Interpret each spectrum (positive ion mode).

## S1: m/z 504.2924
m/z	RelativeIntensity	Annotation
164.107	7	C10H14NO+
229.155	21	C11H21N2O3+
230.139	35	C11H20NO4+
248.150	8	C11H22NO5+
261.160	14	C15H21N2O2+
291.170	7
309.181	12	C16H25N2O4+
342.239	7	C17H32N3O4+
355.187	10	C17H27N2O6+
420.250	100	C22H34N3O5+ (loss of CH8O4)
421.253	17
450.260	27	C23H36N3O6+ (loss of 3 H2O)
468.271	56	C23H38N3O7+ (loss of 2 H2O)
469.274	11
Tentative composition C23H42N3O9+. Estimated probability 0.56. Observed at 143 s.

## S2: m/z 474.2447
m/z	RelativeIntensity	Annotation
112.076	55	C6H10NO+
116.071	45	C5H10NO2+
169.134	35	C9H17N2O+
197.129	97	C10H17N2O2+
211.144	97	C11H19N2O2+
215.139	19	C10H19N2O3+
221.129	19	C12H17N2O2+
232.118	44	C10H18NO5+
239.139	100	C12H19N2O3+
295.166	70	C15H23N2O4+
312.192	38	C15H26N3O4+
323.161	76	C16H23N2O5+
354.203	23	C17H28N3O5+
438.224	51	C21H32N3O7+ (loss of 2 H2O)
Ion C21H36N3O9+, likely [M+H]+ of C21H35N3O9; structure open. Estimated probability 0.75. Observed at 144 s.

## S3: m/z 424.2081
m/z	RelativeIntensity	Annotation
102.055	4	C4H8NO2+
116.071	4	C5H10NO2+
132.102	5	C6H14NO2+
136.076	76	C8H10NO+
197.129	6	C10H17N2O2+
202.086	15	C12H12NO2+
213.124	12	C10H17N2O3+
243.134	26	C11H19N2O4+
247.108	5	C13H15N2O3+
265.118	100	C13H17N2O4+
266.122	7
293.113	31	C14H17N2O5+
[M+H]+ of C20H29N3O7; a weak lead is Tyr-Leu-Glu, CC(C)CC(NC(=O)C(N)Cc1ccc(O)cc1)C(=O)NC(CCC(=O)O)C(=O)O or something close to it. Estimated probability 0.51. Observed at 145 s.

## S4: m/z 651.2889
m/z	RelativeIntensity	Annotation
146.063	39
183.150	34	C10H19N2O+
211.144	48	C11H19N2O2+
243.117	29	C19H15+
261.145	26	C11H21N2O5+
271.112	41	C20H15O+
342.166	31	C15H24N3O6+
343.166	28	C19H23N2O4+
358.198	100	C16H28N3O6+
384.195	43
489.238	26	C29H33N2O5+
531.249	51	C28H37NO9+•
567.246	64
597.256	26	C30H37N4O9+ (loss of 3 H2O)
Tentative composition C30H43N4O12+. A better scan would help confirm this. Estimated probability 0.59. Observed at 146 s.

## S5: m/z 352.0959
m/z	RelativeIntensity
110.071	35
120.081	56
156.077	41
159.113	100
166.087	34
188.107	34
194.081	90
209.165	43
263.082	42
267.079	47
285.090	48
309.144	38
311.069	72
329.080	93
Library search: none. Formula: undetermined. By mass alone: 166.087 C9H12NO2+, 156.077 C6H10N3O2+, 120.081 C8H10N+, 110.071 C5H8N3+. Observed at 147 s.

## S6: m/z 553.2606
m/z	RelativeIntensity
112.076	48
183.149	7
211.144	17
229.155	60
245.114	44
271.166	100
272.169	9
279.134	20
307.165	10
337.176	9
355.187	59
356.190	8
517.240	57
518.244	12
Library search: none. Formula: undetermined. Mass differences fit 2 H2O to 517.240, C12H20O10 to 229.155. By mass alone: 112.076 C6H10NO+. Observed at 148 s.

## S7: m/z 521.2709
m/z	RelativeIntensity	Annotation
136.076	16	C8H10NO+
141.102	14	C7H13N2O+
183.124	19
213.124	11	C10H17N2O3+
227.103	27	C10H15N2O4+
364.199	31
418.234	11
438.199	18	C18H32NO11+ (loss of C5H9N)
438.225	12
460.256	14	C22H38NO9+ (loss of CH3NO2)
477.283	100	C22H41N2O9+ (loss of CO2)
478.285	16
486.224	15
521.272	19	C23H41N2O11+ precursor
Tentative composition C23H41N2O11+. A better scan would help confirm this. Estimated probability 0.72. Observed at 153 s.

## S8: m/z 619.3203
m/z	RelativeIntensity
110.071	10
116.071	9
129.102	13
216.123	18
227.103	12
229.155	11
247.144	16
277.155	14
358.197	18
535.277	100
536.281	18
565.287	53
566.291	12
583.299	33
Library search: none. Formula: undetermined. Mass differences fit 2 H2O to 583.299, 3 H2O to 565.287. By mass alone: 129.102 C6H13N2O+, 116.071 C5H10NO2+, 110.071 C5H8N3+. Observed at 155 s.

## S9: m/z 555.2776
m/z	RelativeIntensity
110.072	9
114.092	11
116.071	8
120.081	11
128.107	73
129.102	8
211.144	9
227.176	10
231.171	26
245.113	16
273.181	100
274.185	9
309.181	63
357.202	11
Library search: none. Ranked ion formulas (unconfirmed): C24H39N6O9+, score 0.14. Mass differences fit C12H20O10 to 231.171. By mass alone: 129.102 C6H13N2O+, 128.107 C7H14NO+, 120.081 C8H10N+, 116.071 C5H10NO2+, 114.092 C6H12NO+, 110.072 C5H8N3+. Observed at 156 s.

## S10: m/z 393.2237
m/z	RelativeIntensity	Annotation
114.091	49	C6H12NO+
128.107	63	C7H14NO+
160.097	3
174.113	4
227.176	16	C12H23N2O2+
231.171	26	C11H23N2O3+
255.171	6	C13H23N2O3+
273.181	100	C13H25N2O4+
274.185	9
309.181	30	C16H25N2O4+ (loss of CH8O4)
310.185	3
339.192	4
357.202	5	C17H29N2O6+ (loss of 2 H2O)
Tentative composition C17H33N2O8+. Estimated probability 0.55. Observed at 157 s.

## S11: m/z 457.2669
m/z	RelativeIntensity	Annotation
136.076	25	C8H10NO+
169.134	31	C9H17N2O+
175.119	15	C6H15N4O2+
178.086	39	C10H12NO2+
197.129	40	C10H17N2O2+
199.108	14	C9H15N2O3+
227.103	62	C10H15N2O4+
229.155	15	C11H21N2O3+
243.134	28	C11H19N2O4+
326.171	15	C15H24N3O5+
337.176	22	C17H25N2O5+
358.198	100	C16H28N3O6+ (loss of C5H9NO)
413.287	33
457.268	25	C21H37N4O7+ precursor
Ion C21H37N4O7+, likely [M+H]+ of C21H36N4O7; structure open. Estimated probability 0.77. Observed at 157 s.

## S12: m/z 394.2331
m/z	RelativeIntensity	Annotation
114.091	11	C6H12NO+
120.081	4	C8H10N+
128.107	20	C7H14NO+
136.076	55	C8H10NO+
166.087	4	C9H12NO2+
201.123	4
227.176	4
231.171	12	C11H23N2O3+
235.144	100	C13H19N2O2+
236.148	8
263.139	14	C14H19N2O3+
273.181	22	C13H25N2O4+
274.185	7
309.181	6	C16H25N2O4+ (loss of C4H7NO)
[M+H]+ of C20H31N3O5; a weak lead is Tyr-Leu-Val, CC(C)CC(NC(=O)C(N)Cc1ccc(O)cc1)C(=O)NC(C(=O)O)C(C)C or something close to it. Estimated probability 0.50. Observed at 161 s.

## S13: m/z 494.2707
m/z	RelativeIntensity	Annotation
132.102	8	C6H14NO2+
173.129	69	C8H17N2O2+
197.129	22	C10H17N2O2+
201.124	50	C9H17N2O3+
215.139	100	C10H19N2O3+
216.143	8
225.124	20	C11H17N2O3+
229.155	10	C11H21N2O3+
243.134	36	C11H19N2O4+
245.186	11	C12H25N2O3+
251.139	15	C13H19N2O3+
279.135	9
281.150	9
299.161	30	C14H23N2O5+
Ion C21H40N3O10+, likely [M+H]+ of C21H39N3O10; structure open. Estimated probability 0.84. Observed at 163 s.

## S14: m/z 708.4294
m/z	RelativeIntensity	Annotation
169.134	13	C9H17N2O+
197.129	26	C10H17N2O2+
213.124	88	C10H17N2O3+
280.166	9	C14H22N3O3+
296.197	29	C15H26N3O3+
298.176	35	C14H24N3O4+
369.250	17	C18H33N4O4+
379.234	15
395.266	16	C20H35N4O4+
397.245	100
398.248	11
468.319	21
478.303	33
496.314	53	C24H42N5O6+
[M+H]+ of C34H57N7O9; probably CC(C)C(NC(=O)C(NC(=O)C1CCCN1C(=O)C(N)C(C)O)C(C)C)C(=O)NC(C(=O)N1CCCC1C(=O)N1CCCC1C(=O)O)C(C)C or a near isomer. Likely class: Polypeptides. Estimated probability 0.80. Observed at 164 s.
Chance of each structure for C34H57N7O9 [M+H]+: CC(C)C(NC(=O)C(NC(=O)C1CCCN1C(=O)C(N)C(C)O)C(C)C)C(=O)NC(C(=O)N1CCCC1C(=O)N1CCCC1C(=O)O)C(C)C, p=0.80; other, p=0.20

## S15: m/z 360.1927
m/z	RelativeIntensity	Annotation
116.071	16	C5H10NO2+
118.086	7	C5H12NO2+
120.081	13	C8H10N+
132.102	34	C6H14NO2+
183.113	16	C9H15N2O2+
201.123	24	C9H17N2O3+
211.108	5	C10H15N2O3+
213.124	25	C10H17N2O3+
217.134	100	C13H17N2O+
218.137	6
229.155	9	C11H21N2O3+
245.129	39	C14H17N2O2+
263.139	21	C14H19N2O3+ (loss of C5H7NO)
360.192	11	C19H26N3O4+ precursor
[M+H]+ of C19H25N3O4; a weak lead is Pro-Phe-Pro, O=C(NC(Cc1ccccc1)C(=O)N1CCCC1C(=O)O)C1CCCN1 or something close to it. Likely class: Polypeptides. Estimated probability 0.51. Observed at 167 s.
Chance of each structure for C19H25N3O4 [M+H]+: Pro-Phe-Pro, O=C(NC(Cc1ccccc1)C(=O)N1CCCC1C(=O)O)C1CCCN1, p=0.28; Phe-Pro-Pro, NC(Cc1ccccc1)C(=O)N1CCCC1C(=O)N1CCCC1C(=O)O, p=0.22; other, p=0.50

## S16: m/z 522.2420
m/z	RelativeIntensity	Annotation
136.076	14	C8H10NO+
162.092	30	C10H12NO+
213.124	100	C10H17N2O3+
227.103	25	C10H15N2O4+
229.155	16	C11H21N2O3+
233.129	17	C13H17N2O2+
243.134	14	C11H19N2O4+
245.129	11	C14H17N2O2+
259.144	54	C15H19N2O2+
261.124	14	C14H17N2O3+
287.139	44	C16H19N2O3+
343.166	10	C19H23N2O4+
358.198	27	C16H28N3O6+
402.203	39	C21H28N3O5+
Tentative composition C25H36N3O9+. Estimated probability 0.67. Observed at 167 s.

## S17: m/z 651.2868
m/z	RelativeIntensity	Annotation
162.092	48	C10H12NO+
217.134	12	C13H17N2O+
245.113	39	C10H17N2O5+
245.129	12	C14H17N2O2+
259.144	88	C15H19N2O2+
260.148	9
287.139	56	C16H19N2O3+
295.145	10	C18H19N2O2+
325.155	10	C19H21N2O3+
342.166	100	C15H24N3O6+
343.167	30
371.161	6	C20H23N2O5+
489.235	8	C24H33N4O7+
531.245	30
Tentative composition C30H43N4O12+. Estimated probability 0.64. Observed at 167 s.

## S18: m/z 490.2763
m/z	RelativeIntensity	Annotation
112.076	91	C6H10NO+
169.134	36	C9H17N2O+
197.129	58	C10H17N2O2+
211.144	100	C11H19N2O2+
221.129	33	C12H17N2O2+
231.171	25	C11H23N2O3+
232.118	26	C10H18NO5+
239.139	68	C12H19N2O3+
295.165	32	C15H23N2O4+
323.160	27
328.223	55	C16H30N3O4+
370.234	62	C18H32N3O5+
406.234	53	C21H32N3O5+ (loss of CH8O4)
454.255	84	C22H36N3O7+ (loss of 2 H2O)
Tentative composition C22H40N3O9+. Estimated probability 0.78. Observed at 168 s.

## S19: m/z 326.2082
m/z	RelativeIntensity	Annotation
116.071	11	C5H10NO2+
126.055	7	C6H8NO2+
130.065	4
167.118	4
183.149	65	C10H19N2O+
184.153	4
195.113	7	C10H15N2O2+
211.144	28	C11H19N2O2+
213.124	3
229.155	100	C11H21N2O3+ (loss of C5H7NO)
230.159	8
279.170	4
281.150	3
326.208	58	C16H28N3O4+ precursor
[M+H]+ of C16H27N3O4; a weak lead is Pro-Pro-Ile, CCC(C)C(NC(=O)C1CCCN1C(=O)C1CCCN1)C(=O)O or something close to it. Likely class: Polypeptides. Estimated probability 0.51. Observed at 168 s.
Chance of each structure for C16H27N3O4 [M+H]+: Pro-Ile-Pro, CCC(C)C(NC(=O)C1CCCN1)C(=O)N1CCCC1C(=O)O, p=0.20; Pro-Pro-Ile, CCC(C)C(NC(=O)C1CCCN1C(=O)C1CCCN1)C(=O)O, p=0.11; Pro-Leu-Pro, CC(C)CC(NC(=O)C1CCCN1)C(=O)N1CCCC1C(=O)O, p=0.08; Pro-Pro-Leu, CC(C)CC(NC(=O)C1CCCN1C(=O)C1CCCN1)C(=O)O, p=0.05; other, p=0.56

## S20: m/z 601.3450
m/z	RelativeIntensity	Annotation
229.155	25	C11H21N2O3+
230.139	33	C11H20NO4+
261.160	58	C15H21N2O2+
289.155	34	C16H21N2O3+
291.171	79	C16H23N2O3+
309.181	66	C16H25N2O4+
319.166	33	C17H23N2O4+
326.208	75	C16H28N3O4+
337.176	24	C17H25N2O5+
517.302	100
518.305	17
547.313	79	C28H43N4O7+ (loss of 3 H2O)
548.316	16
565.324	37	C28H45N4O8+ (loss of 2 H2O)
Ion C28H49N4O10+, likely [M+H]+ of C28H48N4O10; structure open. Estimated probability 0.72. Observed at 169 s.

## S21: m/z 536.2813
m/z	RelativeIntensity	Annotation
132.102	80	C6H14NO2+
197.129	24	C10H17N2O2+
215.139	49	C10H19N2O3+
221.129	48	C12H17N2O2+
229.065	16	C17H9O+
239.139	100	C12H19N2O3+
243.134	26	C11H19N2O4+
249.124	35	C13H17N2O3+
257.150	87	C12H21N2O4+
267.134	26	C13H19N2O4+
285.145	34	C13H21N2O5+
293.150	30	C15H21N2O4+
341.171	41	C16H25N2O6+
342.148	18
Ion C23H42N3O11+, likely [M+H]+ of C23H41N3O11; structure open. Estimated probability 0.72. Observed at 170 s.

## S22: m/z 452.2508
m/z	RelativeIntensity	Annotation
110.071	11	C5H8N3+
112.112	4
136.087	6	C7H10N3+
164.082	5	C8H10N3O+
234.124	100	C12H16N3O2+
235.128	8
249.171	92	C13H21N4O+
250.175	7
269.161	5	C12H21N4O3+
277.166	40	C14H21N4O2+
278.170	3
295.177	35	C14H23N4O3+
347.208	6	C18H27N4O3+
408.261	13	C20H34N5O4+ (loss of CO2)
Tentative composition C21H34N5O6+. Estimated probability 0.60. Observed at 170 s.

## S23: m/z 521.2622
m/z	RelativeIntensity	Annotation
136.076	40	C8H10NO+
162.092	28	C10H12NO+
201.124	24	C9H17N2O3+
213.124	100	C10H17N2O3+
227.103	86	C10H15N2O4+
233.129	57	C13H17N2O2+
243.134	51	C11H19N2O4+
259.144	57	C15H19N2O2+
261.124	47	C14H17N2O3+
287.139	48	C16H19N2O3+
293.162	32	C14H21N4O3+
358.198	93	C16H28N3O6+
402.203	47	C21H28N3O5+
521.263	35	C25H37N4O8+ precursor
Ion C25H37N4O8+, likely [M+H]+ of C25H36N4O8; structure open. A better scan would help confirm this. Estimated probability 0.84. Observed at 171 s.

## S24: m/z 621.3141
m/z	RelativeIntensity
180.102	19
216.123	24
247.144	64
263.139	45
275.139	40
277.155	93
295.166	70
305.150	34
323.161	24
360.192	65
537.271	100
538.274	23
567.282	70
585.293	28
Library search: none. Ranked ion formulas (unconfirmed): C30H45N4O10+, score 0.10. Mass differences fit 2 H2O to 585.293, 3 H2O to 567.282. Observed at 173 s.

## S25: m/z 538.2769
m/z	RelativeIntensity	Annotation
136.076	9	C8H10NO+
229.155	18	C11H21N2O3+
263.139	9	C14H19N2O3+
264.123	13	C14H18NO4+
295.144	11	C18H19N2O2+
325.155	7
343.166	9	C19H23N2O4+
418.233	7	C22H32N3O5+
442.234	7	C24H32N3O5+ (loss of C2H8O4)
454.234	100	C25H32N3O5+ (loss of CH8O4)
455.237	20
484.245	22	C26H34N3O6+ (loss of 3 H2O)
502.255	33	C26H36N3O7+ (loss of 2 H2O)
503.258	6
Tentative composition C26H40N3O9+. The call may need more than this one scan. Estimated probability 0.53. Observed at 180 s.

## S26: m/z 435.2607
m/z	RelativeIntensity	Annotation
120.081	6	C8H10N+
128.071	17	C6H10NO2+
166.086	5	C9H12NO2+
167.154	66	C10H19N2+
168.158	4
195.149	52	C11H19N2O+
213.123	5	C10H17N2O3+
223.144	85	C12H19N2O2+
224.148	7
225.124	100	C11H17N2O3+
226.127	6
261.135	6	C13H17N4O2+
308.140	9
418.177	4
Ion C22H35N4O5+, likely [M+H]+ of C22H34N4O5; structure open. Estimated probability 0.81. Observed at 181 s.

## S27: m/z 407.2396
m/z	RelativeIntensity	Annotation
120.081	4
128.107	100	C7H14NO+
132.102	5	C6H14NO2+
174.113	6	C8H16NO3+
210.113	5	C11H16NO3+
230.139	4	C11H20NO4+
233.165	4
241.191	13	C13H25N2O2+
245.186	21	C12H25N2O3+
287.197	81	C14H27N2O4+
288.200	7
323.197	32	C17H27N2O4+ (loss of CH8O4)
353.207	5	C18H29N2O5+ (loss of 3 H2O)
371.218	6	C18H31N2O6+ (loss of 2 H2O)
Ion C18H35N2O8+, likely [M+H]+ of C18H34N2O8; structure open. Estimated probability 0.88. Observed at 184 s.

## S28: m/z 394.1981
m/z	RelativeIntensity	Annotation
120.081	34	C8H10N+
132.102	4	C6H14NO2+
166.086	24	C9H12NO2+
167.090	4
183.113	5	C9H15N2O2+
189.102	3
201.124	6	C9H17N2O3+
202.071	4
218.081	6	C12H12NO3+
235.108	100	C12H15N2O3+
235.144	3
236.112	8
245.092	3
263.103	9	C13H15N2O4+
Ion C19H28N3O6+, likely [M+H]+ of C19H27N3O6; structure open. Estimated probability 1.00. Observed at 187 s.
Chance of each structure for C19H27N3O6 [M+H]+: Asp-Phe-Leu, CC(C)CC(NC(=O)C(Cc1ccccc1)NC(=O)C(N)CC(=O)O)C(=O)O, p=0.11; Asp-Phe-Ile, CCC(C)C(NC(=O)C(Cc1ccccc1)NC(=O)C(N)CC(=O)O)C(=O)O, p=0.08; other, p=0.81

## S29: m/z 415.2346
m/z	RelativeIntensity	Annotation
125.071	68	C6H9N2O+
140.071	28	C7H10NO2+
159.092	20	C10H11N2+
183.149	57	C10H19N2O+
205.097	12	C11H13N2O2+
211.144	43	C11H19N2O2+
239.139	11	C12H19N2O3+
256.145	86	C15H18N3O+
284.140	100	C16H18N3O2+
285.143	11
301.155	47	C17H21N2O3+
302.150	48	C16H20N3O3+
318.182	40	C17H24N3O3+ (loss of C5H7NO)
415.235	21	C22H31N4O4+ precursor
[M+H]+ of C22H30N4O4; a weak lead is CCC(C)C(NC(=O)C(Cc1c[nH]c2ccccc12)NC(=O)C1CCCN1)C(=O)O or something close to it. Likely class: Carboxylic acids and derivatives. Estimated probability 0.51. Observed at 194 s.

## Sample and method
Organism or sample type: Rhodococcus sp. OK519
Acquired on: Q Exactive
Extract: methanol-water (1:1)
Medium: R2A
Method: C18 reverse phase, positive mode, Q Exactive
Strain: Rhodococcus sp. OK519
Material: culture supernatant
Project: Populus trees 153 microbial isolates
